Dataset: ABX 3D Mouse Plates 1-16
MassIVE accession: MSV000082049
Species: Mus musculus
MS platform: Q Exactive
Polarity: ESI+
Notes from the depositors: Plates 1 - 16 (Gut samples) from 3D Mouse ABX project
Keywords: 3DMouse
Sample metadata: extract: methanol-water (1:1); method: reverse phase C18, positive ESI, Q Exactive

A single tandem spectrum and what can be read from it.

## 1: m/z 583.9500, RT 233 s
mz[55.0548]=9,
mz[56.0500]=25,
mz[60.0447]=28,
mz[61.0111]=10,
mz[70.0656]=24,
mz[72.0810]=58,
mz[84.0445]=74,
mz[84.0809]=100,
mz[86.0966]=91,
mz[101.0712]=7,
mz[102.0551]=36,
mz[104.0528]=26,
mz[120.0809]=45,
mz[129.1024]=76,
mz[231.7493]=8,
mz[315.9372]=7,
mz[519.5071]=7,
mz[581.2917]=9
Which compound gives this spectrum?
Low-mass fragments fit 129.1024 C6H13N2O+, 120.0809 C8H10N+, 102.0551 C4H8NO2+, 101.0712 C4H9N2O+, 86.0966 C5H12N+, 84.0809 C5H10N+, 84.0445 C4H6NO+, 72.0810 C4H10N+, 70.0656 C4H8N+, 60.0447 C2H6NO+, 56.0500 C3H6N+, 55.0548 C4H7+. Often a marker: 120.0809 (phenylalanine immonium), 86.0966 (leucine or isoleucine immonium), 84.0809 (lysine or pipecolate immonium); isomers are possible.
